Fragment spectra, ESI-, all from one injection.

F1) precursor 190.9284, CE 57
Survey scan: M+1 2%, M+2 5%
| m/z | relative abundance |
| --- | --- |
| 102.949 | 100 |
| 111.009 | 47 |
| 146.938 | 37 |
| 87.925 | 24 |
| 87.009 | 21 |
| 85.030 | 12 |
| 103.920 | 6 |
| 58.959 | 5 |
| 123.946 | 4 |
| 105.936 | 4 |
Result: Likely inorganic or metal-containing ion. RT = 688 s

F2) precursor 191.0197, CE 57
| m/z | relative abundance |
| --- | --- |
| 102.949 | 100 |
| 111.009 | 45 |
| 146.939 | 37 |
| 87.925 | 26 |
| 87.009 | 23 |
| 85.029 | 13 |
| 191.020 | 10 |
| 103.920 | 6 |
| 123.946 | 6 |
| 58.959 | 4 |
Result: Ion formula C6H7O7-; adduct and structure open. Some main peaks are unassigned, so the spectrum may be mixed. The spectrum may be mixed. RT = 688 s

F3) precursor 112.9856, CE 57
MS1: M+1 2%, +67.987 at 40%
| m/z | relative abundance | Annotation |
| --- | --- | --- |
| 68.996 | 100 | CF3- (CO2 lost) |
| 112.985 | 3 | C2F3O2- (precursor) |
Result: [M-H]- of C2HF3O2; best candidate, uncertain: Trifluoroacetic acid, O=C(O)C(F)(F)F. Likely class: Carboxylic acids and derivatives. RT = 689 s.
Possible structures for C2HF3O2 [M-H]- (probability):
- Trifluoroacetic acid, O=C(O)C(F)(F)F, p=56%
- 2,2-difluoro-2-hydroxyacetyl fluoride, O=C(F)C(O)(F)F, p=9%
- 3,3,4-trifluorodioxetane, FC1OOC1(F)F, p=4%
- none of these, p=31%

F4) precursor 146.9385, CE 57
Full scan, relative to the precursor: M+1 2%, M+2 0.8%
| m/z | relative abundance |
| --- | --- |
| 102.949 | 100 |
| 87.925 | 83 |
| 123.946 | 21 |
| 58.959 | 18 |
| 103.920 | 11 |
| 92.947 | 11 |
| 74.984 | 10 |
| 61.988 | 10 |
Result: Likely inorganic or metal-containing ion. RT = 689 s

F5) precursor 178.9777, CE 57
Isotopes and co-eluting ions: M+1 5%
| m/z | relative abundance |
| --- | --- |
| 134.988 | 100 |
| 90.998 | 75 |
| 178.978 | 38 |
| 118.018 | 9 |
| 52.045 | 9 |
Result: Likely inorganic or metal-containing ion. This scan alone may not settle the call. RT = 689 s

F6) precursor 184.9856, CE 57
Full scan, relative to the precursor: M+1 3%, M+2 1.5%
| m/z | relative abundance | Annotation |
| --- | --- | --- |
| 78.959 | 100 | O3P- |
| 96.970 | 81 | H2O4P- (C3H4O3 lost) |
| 184.985 | 12 | C3H6O7P- (precursor) |
Result: [M-H]- of C3H7O7P; best candidate, uncertain: 3-phosphoglyceric acid, O=C(O)C(O)COP(=O)(O)O. RT = 690 s.
Possible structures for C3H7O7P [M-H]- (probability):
- 3-phosphoglyceric acid, O=C(O)C(O)COP(=O)(O)O, p=59%
- 2-phosphoglyceric acid, O=C(O)C(CO)OP(=O)(O)O, p=22%
- phosphono 2,3-dihydroxypropanoate, O=C(OP(=O)(O)O)C(O)CO, p=3%
- none of these, p=16%

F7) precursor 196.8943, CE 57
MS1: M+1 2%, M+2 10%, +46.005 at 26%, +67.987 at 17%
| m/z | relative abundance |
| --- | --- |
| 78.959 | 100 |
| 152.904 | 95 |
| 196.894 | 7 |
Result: Likely inorganic or metal-containing ion. This scan alone may not settle the call. RT = 690 s

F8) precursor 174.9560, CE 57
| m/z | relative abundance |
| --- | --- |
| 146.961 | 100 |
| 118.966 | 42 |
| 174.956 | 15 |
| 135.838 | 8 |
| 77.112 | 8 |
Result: Likely inorganic or metal-containing ion. RT = 690 s

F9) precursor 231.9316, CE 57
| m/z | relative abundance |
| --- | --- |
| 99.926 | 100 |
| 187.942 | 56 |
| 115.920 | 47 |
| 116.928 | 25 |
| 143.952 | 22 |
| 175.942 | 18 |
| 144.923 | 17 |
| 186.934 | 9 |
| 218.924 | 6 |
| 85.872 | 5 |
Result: Likely inorganic or metal-containing ion. RT = 691 s

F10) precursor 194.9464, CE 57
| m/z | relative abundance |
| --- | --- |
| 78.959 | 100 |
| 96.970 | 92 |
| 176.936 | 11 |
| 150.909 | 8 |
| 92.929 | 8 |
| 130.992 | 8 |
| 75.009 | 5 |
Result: Likely inorganic or metal-containing ion. RT = 691 s

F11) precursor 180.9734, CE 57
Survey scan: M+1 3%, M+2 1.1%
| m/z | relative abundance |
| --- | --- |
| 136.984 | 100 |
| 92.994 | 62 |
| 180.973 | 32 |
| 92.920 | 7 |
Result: Likely inorganic or metal-containing ion. RT = 692 s

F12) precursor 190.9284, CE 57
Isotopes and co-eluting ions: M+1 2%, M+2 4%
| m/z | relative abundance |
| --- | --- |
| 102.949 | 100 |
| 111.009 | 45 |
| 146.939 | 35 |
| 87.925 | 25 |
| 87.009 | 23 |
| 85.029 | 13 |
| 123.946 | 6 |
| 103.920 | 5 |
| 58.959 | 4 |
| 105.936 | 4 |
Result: Likely inorganic or metal-containing ion. RT = 692 s

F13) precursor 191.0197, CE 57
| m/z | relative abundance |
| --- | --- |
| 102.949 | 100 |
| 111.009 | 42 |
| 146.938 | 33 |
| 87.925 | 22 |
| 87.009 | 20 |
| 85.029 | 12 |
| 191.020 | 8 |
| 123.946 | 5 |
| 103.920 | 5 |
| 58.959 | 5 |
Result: Ion formula C6H7O7-; adduct and structure open. Some main peaks are unassigned, so the spectrum may be mixed. The spectrum may be mixed. RT = 693 s

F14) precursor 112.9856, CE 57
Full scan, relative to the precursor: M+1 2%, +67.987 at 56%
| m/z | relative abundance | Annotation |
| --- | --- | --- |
| 68.996 | 100 | CF3- (CO2 lost) |
| 112.986 | 5 | C2F3O2- (precursor) |
Result: [M-H]- of C2HF3O2; best candidate, uncertain: Trifluoroacetic acid, O=C(O)C(F)(F)F. Likely class: Carboxylic acids and derivatives. RT = 693 s.
Possible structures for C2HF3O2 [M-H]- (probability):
- Trifluoroacetic acid, O=C(O)C(F)(F)F, p=53%
- 2,2-difluoro-2-hydroxyacetyl fluoride, O=C(F)C(O)(F)F, p=9%
- difluoromethyl carbonofluoridate, O=C(F)OC(F)F, p=5%
- none of these, p=33%

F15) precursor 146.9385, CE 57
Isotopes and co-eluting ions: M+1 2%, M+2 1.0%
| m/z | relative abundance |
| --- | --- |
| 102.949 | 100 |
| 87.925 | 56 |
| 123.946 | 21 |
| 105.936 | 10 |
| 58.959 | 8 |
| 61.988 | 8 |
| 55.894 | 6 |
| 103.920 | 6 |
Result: Likely inorganic or metal-containing ion. RT = 693 s

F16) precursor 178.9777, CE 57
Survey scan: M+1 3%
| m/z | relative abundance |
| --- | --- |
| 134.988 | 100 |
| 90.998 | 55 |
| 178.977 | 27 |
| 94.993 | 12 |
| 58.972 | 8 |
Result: Likely inorganic or metal-containing ion. This scan alone may not settle the call. RT = 693 s

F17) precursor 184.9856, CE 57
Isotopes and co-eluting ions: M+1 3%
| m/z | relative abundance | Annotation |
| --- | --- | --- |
| 78.959 | 100 | O3P- |
| 96.970 | 70 | H2O4P- (C3H4O3 lost) |
| 184.985 | 7 | C3H6O7P- (precursor) |
Result: [M-H]- of C3H7O7P; best candidate, uncertain: 3-phosphoglyceric acid, O=C(O)C(O)COP(=O)(O)O. RT = 694 s.
Possible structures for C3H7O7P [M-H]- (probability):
- 3-phosphoglyceric acid, O=C(O)C(O)COP(=O)(O)O, p=59%
- 2-phosphoglyceric acid, O=C(O)C(CO)OP(=O)(O)O, p=22%
- phosphono 2,3-dihydroxypropanoate, O=C(OP(=O)(O)O)C(O)CO, p=3%
- none of these, p=16%

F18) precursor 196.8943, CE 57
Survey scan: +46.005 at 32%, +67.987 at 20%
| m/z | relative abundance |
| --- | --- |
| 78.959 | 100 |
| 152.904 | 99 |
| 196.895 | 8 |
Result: Likely inorganic or metal-containing ion. This scan alone may not settle the call. RT = 694 s

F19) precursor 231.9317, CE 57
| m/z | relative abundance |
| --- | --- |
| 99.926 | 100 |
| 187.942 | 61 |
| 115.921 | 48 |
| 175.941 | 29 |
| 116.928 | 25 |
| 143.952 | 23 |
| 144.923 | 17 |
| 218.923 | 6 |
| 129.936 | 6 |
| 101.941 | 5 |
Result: Likely inorganic or metal-containing ion. RT = 695 s

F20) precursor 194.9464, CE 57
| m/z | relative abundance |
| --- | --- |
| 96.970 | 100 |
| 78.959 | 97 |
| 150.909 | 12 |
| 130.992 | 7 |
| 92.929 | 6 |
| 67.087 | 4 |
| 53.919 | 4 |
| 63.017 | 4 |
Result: Likely inorganic or metal-containing ion. RT = 696 s

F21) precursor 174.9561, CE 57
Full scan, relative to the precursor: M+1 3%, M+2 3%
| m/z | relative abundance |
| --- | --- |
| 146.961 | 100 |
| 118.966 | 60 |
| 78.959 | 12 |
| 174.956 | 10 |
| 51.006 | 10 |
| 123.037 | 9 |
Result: Likely inorganic or metal-containing ion. RT = 696 s

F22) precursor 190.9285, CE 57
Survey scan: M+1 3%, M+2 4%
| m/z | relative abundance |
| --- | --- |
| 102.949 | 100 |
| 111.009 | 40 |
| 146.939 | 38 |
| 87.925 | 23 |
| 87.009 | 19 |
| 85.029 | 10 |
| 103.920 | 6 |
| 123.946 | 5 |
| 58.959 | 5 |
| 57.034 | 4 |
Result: Likely inorganic or metal-containing ion. RT = 697 s

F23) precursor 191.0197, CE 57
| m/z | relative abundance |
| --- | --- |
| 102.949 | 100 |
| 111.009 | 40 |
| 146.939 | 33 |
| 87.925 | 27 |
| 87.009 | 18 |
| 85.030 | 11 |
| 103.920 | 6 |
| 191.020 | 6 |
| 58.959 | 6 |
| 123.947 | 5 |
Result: Ion formula C6H7O7-; adduct and structure open. Some main peaks are unassigned, so the spectrum may be mixed. The spectrum may be mixed. RT = 697 s

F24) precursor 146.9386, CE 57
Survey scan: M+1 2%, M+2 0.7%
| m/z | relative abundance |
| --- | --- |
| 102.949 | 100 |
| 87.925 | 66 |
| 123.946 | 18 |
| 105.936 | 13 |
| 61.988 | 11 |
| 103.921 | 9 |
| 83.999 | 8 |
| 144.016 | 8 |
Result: Likely inorganic or metal-containing ion. RT = 697 s

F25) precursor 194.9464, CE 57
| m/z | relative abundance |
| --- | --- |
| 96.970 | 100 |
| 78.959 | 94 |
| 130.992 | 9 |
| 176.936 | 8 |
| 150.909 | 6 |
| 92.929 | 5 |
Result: Likely inorganic or metal-containing ion. RT = 700 s

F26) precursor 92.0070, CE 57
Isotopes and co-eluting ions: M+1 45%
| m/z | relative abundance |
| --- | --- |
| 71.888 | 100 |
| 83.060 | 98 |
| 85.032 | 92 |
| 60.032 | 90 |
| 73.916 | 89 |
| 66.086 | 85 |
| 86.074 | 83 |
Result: Best ion formula, uncertain: C2H3O4-. The selected precursor is its M+1 isotope peak. RT = 700 s

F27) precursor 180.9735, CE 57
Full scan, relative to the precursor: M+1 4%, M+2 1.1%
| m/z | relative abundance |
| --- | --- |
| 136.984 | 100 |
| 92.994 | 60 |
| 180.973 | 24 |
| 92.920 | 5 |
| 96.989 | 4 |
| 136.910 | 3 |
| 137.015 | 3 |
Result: Likely inorganic or metal-containing ion. RT = 701 s

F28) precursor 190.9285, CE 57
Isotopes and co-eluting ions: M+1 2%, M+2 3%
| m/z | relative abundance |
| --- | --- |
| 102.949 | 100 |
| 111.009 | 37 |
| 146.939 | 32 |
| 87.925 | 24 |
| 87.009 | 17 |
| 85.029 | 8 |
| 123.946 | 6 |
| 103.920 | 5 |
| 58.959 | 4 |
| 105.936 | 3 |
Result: Likely inorganic or metal-containing ion. RT = 701 s

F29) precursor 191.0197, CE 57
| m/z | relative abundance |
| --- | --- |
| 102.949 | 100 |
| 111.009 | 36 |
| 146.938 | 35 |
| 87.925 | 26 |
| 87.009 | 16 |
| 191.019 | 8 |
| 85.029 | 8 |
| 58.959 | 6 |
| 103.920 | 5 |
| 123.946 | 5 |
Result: Ion formula C6H7O7-; adduct and structure open. Some main peaks are unassigned, so the spectrum may be mixed. The spectrum may be mixed. RT = 701 s

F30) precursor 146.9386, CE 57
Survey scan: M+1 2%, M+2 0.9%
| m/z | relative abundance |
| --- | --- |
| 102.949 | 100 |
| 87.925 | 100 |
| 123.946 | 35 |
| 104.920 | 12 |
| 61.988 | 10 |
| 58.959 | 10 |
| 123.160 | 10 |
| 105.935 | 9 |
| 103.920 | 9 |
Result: Likely inorganic or metal-containing ion. RT = 702 s

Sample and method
Organism: Homo sapiens
Acquired on: Thermo Q Exactive HF hybrid Orbitrap
Time: 4 days
Strain: A549
Material: A549 cells
Treatment: mock infection (DMEM only)
This injection: genotype: Human
Data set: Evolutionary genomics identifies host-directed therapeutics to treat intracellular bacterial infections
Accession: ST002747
